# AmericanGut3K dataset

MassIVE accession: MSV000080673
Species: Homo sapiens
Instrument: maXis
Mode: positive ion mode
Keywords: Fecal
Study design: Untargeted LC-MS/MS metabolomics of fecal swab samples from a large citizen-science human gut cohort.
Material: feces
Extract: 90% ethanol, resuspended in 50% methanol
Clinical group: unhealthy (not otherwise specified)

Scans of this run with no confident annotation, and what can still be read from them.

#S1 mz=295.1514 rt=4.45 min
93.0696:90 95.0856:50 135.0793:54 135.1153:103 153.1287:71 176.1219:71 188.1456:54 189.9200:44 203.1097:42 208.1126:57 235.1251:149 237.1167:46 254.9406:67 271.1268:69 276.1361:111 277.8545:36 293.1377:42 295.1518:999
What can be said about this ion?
Best ion formula, uncertain: C14H24NaO5+. This scan alone may not settle the call.

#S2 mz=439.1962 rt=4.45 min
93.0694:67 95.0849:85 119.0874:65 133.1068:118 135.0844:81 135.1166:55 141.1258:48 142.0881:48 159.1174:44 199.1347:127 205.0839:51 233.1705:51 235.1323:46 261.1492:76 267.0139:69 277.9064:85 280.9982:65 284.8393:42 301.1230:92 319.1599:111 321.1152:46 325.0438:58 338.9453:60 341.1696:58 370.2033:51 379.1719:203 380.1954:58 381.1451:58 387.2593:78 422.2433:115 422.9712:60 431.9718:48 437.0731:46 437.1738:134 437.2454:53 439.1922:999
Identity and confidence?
Best ion formula, uncertain: C20H32NaO9+. This scan alone may not settle the call.

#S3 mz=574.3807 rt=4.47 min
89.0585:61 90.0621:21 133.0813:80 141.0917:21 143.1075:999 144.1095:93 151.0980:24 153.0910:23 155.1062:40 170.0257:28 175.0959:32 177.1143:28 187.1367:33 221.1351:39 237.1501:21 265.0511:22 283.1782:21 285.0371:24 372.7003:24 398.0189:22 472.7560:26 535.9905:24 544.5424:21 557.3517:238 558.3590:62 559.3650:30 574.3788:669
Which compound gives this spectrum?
Ion formula C26H56NO12+; adduct and structure open. This scan alone may not settle the call.

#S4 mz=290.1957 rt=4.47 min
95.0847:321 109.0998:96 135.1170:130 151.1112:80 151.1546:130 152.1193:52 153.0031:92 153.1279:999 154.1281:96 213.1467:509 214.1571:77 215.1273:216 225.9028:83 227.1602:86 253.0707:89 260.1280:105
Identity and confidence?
Best ion formula, uncertain: C14H28NO5+. Confidence 0.63.
Peaks: 95.0847 = C7H11+ | 135.1170 = C10H15+ | 151.1112 = C10H15O+ | 153.1279 = C10H17O+ | 213.1467 = C12H21O3+ (loss of C2H7NO2) | 215.1273 = C11H19O4+ (loss of C3H9NO)

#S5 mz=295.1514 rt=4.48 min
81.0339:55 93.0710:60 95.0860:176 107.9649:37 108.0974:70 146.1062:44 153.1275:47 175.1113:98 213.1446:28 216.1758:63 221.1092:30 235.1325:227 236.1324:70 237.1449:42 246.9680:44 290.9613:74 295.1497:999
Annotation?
Best ion formula, uncertain: C14H24NaO5+. Confidence 0.69.
Chance of each structure for C14H24O5 [M+Na]+: CC(=O)OC1CC(C(C)(C)O)C(OC(C)=O)CC1C: 0.30 | other: 0.70
Peaks: 81.0339 = C5H5O+ | 95.0860 = C7H11+ | 153.1275 = C10H17O+ | 175.1113 = C12H15O+ | 213.1446 = C10H22NaO3+ (loss of C4H2O2) | 235.1325 = C14H19O3+ (loss of H5NaO2) | 237.1449 = C12H22NaO3+ (loss of C2H2O2) | 295.1497 = C14H24NaO5+ precursor

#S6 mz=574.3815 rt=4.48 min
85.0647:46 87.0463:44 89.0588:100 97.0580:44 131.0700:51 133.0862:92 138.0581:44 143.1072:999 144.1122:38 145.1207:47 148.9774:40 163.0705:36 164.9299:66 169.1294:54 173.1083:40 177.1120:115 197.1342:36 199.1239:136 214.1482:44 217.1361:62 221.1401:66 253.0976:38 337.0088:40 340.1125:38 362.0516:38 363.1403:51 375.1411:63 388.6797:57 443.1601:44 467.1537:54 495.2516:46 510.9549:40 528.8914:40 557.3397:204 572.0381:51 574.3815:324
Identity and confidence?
Best ion formula, uncertain: C26H56NO12+. Confidence 0.66.
Peaks: 85.0647 = C5H9O+ | 89.0588 = C4H9O2+ | 131.0700 = C6H11O3+ | 143.1072 = C8H15O2+ | 177.1120 = C8H17O4+ | 574.3815 = C26H56NO12+ precursor

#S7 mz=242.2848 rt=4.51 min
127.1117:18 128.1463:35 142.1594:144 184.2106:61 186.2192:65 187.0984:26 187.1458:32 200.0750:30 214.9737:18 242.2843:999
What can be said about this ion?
Ion formula C16H36N+; adduct and structure open. This scan alone may not settle the call.

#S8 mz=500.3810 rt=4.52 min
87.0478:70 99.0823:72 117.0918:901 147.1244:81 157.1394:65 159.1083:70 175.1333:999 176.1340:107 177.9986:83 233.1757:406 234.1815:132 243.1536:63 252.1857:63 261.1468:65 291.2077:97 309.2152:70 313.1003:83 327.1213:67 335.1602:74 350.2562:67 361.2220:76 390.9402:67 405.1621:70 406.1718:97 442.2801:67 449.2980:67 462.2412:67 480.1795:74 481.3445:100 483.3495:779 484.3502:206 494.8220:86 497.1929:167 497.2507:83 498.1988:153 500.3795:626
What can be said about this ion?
[M+NH4]+ of C24H50O9; best candidate, uncertain: PPG (8), CC(O)COC(C)COC(C)COC(C)COC(C)COC(C)COC(C)COC(C)CO. Confidence 0.54.
Chance of each structure for C24H50O9 [M+NH4]+: PPG (8), CC(O)COC(C)COC(C)COC(C)COC(C)COC(C)COC(C)COC(C)CO: 0.54 | other: 0.46
Peaks: 117.0918 = C6H13O2+ | 175.1333 = C9H19O3+ | 233.1757 = C12H25O4+ | 261.1468 = C16H21O3+ | 483.3495 = C24H51O9+ (loss of NH3) | 500.3795 = C24H54NO9+ precursor
